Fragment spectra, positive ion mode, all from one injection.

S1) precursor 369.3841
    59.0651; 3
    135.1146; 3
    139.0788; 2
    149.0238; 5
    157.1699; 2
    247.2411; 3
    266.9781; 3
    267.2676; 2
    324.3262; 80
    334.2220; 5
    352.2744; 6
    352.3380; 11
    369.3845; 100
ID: C23H49N2O+; most likely C23H48N2O as [M+H]+. No structure assigned. It comes off at 229 s.
Structure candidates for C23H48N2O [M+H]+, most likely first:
  Stearamidopropyl dimethylamine, CCCCCCCCCCCCCCCCCC(=O)NCCCN(C)C (0.30)
  N-[3-(dimethylamino)propyl]-16-methylheptadecanamide, CC(C)CCCCCCCCCCCCCCC(=O)NCCCN(C)C (0.26)
  N-[1-(dimethylamino)propan-2-yl]octadecanamide, CCCCCCCCCCCCCCCCCC(=O)NC(C)CN(C)C (0.07)
  not listed (0.37)
Peaks:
  324.3262: C21H42NO+ (C2H7N lost)
  369.3845: C23H49N2O+ precursor

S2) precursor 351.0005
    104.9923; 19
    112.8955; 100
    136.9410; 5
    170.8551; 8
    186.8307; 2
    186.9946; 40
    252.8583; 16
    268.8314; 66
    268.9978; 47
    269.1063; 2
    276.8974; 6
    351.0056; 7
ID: Reads as inorganic or metal-containing ion. It comes off at 23 s.

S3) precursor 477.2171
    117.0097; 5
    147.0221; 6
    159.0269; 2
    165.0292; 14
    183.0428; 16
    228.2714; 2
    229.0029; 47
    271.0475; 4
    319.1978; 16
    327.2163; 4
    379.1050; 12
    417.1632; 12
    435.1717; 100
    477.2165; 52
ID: Ion formula probably C22H39O7P2+. It comes off at 110 s.
Peaks:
  229.0029: C5H11O6P2+
  435.1717: C19H33O7P2+ (C3H6 lost)
  477.2165: C22H39O7P2+ precursor

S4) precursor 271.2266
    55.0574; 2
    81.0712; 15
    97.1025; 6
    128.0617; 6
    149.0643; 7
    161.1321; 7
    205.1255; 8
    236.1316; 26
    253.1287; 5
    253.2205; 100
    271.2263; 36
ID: Ion formula probably C16H31O3+. This scan alone may not settle the call. Much of the strong signal is not assigned to this ion. It comes off at 40 s.

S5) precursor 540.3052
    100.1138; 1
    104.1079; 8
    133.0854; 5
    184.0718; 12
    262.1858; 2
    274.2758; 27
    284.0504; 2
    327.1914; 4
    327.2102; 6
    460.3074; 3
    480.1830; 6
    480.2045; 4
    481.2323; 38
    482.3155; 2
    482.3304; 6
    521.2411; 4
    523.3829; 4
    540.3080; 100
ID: Ion formula probably C26H48NNaO7P+. It comes off at 70 s.
Peaks:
  104.1079: C5H14NO+
  274.2758: C16H36NO2+
  481.2323: C23H39NaO7P+ (C3H9N lost)
  540.3080: C26H48NNaO7P+ precursor

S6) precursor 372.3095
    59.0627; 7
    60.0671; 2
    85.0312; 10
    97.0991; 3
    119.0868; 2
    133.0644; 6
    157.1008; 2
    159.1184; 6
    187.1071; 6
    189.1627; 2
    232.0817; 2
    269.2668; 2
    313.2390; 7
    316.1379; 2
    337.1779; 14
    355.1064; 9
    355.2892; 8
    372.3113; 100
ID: Ion formula C21H42NO4+; adduct and structure open. This scan alone may not settle the call. It comes off at 64 s.

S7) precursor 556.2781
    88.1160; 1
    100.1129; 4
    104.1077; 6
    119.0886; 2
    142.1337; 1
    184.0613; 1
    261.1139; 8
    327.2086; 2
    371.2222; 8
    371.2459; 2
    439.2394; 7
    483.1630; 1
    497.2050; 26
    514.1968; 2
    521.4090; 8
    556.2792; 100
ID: Neutral losses: C3H9N to 497.2050. Fragments with one fitting formula: 104.1077 C5H14NO+, 100.1129 C6H14N+. Often a marker: 104.1077 (choline); isomers are possible. No confident formula. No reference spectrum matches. It comes off at 65 s.

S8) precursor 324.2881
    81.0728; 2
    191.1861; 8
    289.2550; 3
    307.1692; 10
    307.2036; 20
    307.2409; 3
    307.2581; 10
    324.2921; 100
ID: Ion formula probably C20H38NO2+. This scan alone may not settle the call. It comes off at 132 s.

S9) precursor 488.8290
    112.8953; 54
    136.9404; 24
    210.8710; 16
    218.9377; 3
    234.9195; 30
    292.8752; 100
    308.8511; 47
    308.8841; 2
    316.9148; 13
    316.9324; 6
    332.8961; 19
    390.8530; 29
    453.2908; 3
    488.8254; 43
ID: Reads as inorganic or metal-containing ion. It comes off at 26 s.

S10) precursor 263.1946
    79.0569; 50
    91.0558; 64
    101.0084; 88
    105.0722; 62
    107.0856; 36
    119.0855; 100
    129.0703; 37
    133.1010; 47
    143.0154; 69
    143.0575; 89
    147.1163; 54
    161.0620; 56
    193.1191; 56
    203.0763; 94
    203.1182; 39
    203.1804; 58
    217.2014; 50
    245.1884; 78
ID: No confident formula. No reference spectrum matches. It comes off at 32 s.

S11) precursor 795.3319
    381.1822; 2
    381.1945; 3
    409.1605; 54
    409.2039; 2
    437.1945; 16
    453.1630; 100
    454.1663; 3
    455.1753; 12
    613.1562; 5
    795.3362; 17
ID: Ion formula probably C44H52NaO12+. This ion alone may not settle the call. It comes off at 35 s.

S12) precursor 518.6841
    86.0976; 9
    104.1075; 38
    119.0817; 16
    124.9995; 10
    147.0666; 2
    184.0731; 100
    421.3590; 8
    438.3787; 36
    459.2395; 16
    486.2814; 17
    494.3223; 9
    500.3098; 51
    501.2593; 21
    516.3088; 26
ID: Fragments with one fitting formula: 119.0817 C4H11N2O2+, 104.1075 C5H14NO+. Often a marker: 104.1075 (choline); isomers are possible. No confident formula. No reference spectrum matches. It comes off at 76 s.

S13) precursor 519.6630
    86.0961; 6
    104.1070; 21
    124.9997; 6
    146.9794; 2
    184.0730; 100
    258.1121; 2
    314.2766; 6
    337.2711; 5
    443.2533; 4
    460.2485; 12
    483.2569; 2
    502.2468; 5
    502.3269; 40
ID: Fragments with one fitting formula: 104.1070 C5H14NO+, 86.0961 C5H12N+. Often a marker: 104.1070 (choline); isomers are possible. No confident formula. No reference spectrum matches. It comes off at 84 s.

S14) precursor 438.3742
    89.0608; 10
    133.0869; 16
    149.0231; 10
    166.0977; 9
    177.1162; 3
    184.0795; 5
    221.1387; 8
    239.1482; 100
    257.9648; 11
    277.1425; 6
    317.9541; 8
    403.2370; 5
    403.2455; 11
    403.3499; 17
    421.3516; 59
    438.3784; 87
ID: Fragments with one fitting formula: 166.0977 C8H12N3O+, 133.0869 C6H13O3+. Often a marker: 133.0869 (polyethylene glycol unit); isomers are possible. No confident formula. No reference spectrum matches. It comes off at 178 s.

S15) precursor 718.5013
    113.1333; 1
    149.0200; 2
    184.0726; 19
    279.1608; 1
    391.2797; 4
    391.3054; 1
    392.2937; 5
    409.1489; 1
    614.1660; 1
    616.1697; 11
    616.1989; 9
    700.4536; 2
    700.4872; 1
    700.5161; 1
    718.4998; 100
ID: Ion formula probably C38H73NO9P+. It comes off at 217 s.

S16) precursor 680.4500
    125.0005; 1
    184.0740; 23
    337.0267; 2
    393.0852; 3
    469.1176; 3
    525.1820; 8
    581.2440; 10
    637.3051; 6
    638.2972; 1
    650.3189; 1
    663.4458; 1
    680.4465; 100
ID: Ion formula probably C34H67NO10P+. This scan alone may not settle the call. It comes off at 156 s.

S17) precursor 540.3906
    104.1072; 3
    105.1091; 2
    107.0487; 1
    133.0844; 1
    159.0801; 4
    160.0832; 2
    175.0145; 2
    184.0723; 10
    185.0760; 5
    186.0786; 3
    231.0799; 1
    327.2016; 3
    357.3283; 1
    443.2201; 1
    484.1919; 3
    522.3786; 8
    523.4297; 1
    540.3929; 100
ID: Fragments with one fitting formula: 104.1072 C5H14NO+. Often a marker: 104.1072 (choline); isomers are possible. No confident formula. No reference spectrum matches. It comes off at 174 s.

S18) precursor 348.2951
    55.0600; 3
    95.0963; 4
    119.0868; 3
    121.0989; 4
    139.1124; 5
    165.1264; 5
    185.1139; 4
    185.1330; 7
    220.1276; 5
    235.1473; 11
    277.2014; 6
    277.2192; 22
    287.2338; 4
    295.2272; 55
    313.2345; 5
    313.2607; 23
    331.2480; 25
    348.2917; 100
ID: Fragments with one fitting formula: 139.1124 C9H15O+. No confident formula. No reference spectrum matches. It comes off at 122 s.

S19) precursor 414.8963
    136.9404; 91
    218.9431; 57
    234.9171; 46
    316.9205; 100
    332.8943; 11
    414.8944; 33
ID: Reads as inorganic or metal-containing ion. It comes off at 26 s.

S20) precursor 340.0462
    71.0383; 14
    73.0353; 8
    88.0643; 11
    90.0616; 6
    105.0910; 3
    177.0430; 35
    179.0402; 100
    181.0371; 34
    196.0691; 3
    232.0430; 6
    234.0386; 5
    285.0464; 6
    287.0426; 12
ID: Tentative formulas, best first: C12H15NNaO7S+ 0.25. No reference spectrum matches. It comes off at 21 s.

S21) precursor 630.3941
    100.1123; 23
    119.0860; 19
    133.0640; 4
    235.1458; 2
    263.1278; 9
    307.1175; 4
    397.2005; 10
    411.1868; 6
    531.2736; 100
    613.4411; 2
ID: Fragments with one fitting formula: 119.0860 C9H11+, 100.1123 C6H14N+. No confident formula. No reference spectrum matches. It comes off at 169 s.

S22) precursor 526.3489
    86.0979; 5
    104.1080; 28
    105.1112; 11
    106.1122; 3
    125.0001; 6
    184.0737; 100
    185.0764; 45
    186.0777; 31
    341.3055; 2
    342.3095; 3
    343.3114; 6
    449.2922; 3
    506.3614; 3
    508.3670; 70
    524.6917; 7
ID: C25H53NO8P+; most likely C25H52NO8P as [M+H]+. No structure assigned. It comes off at 142 s.

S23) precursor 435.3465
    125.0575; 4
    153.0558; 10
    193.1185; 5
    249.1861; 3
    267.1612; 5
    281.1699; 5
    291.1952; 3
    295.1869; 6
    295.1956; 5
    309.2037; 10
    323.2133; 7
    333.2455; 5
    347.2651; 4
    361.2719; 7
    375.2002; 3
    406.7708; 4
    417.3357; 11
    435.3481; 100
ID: Ion formula probably C27H47O4+. It comes off at 270 s.

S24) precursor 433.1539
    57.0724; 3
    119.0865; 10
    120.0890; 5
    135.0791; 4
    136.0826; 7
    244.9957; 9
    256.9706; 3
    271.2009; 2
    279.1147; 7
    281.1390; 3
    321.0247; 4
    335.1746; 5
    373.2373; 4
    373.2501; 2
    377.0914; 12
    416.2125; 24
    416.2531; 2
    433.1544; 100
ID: Neutral losses: C4H8 to 377.0914. Fragments with one fitting formula: 119.0865 C9H11+. No confident formula. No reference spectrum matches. It comes off at 181 s.

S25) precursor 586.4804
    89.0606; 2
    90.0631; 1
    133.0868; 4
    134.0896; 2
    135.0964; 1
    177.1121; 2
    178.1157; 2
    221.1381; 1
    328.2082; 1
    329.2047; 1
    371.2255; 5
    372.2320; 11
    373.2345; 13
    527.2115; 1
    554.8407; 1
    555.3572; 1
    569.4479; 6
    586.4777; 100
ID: Ion formula probably C30H66NO9+. What was isolated is the M+2 isotope of that ion. It comes off at 143 s.

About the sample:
Organism or sample type: Rattus norvegicus
Genotype: high capacity runner
Method: reversed phase LC-QTOF
Time: 52 weeks of diet
Treatment: ad libitum feeding
Material: plasma
Feeding state: Fed
Study: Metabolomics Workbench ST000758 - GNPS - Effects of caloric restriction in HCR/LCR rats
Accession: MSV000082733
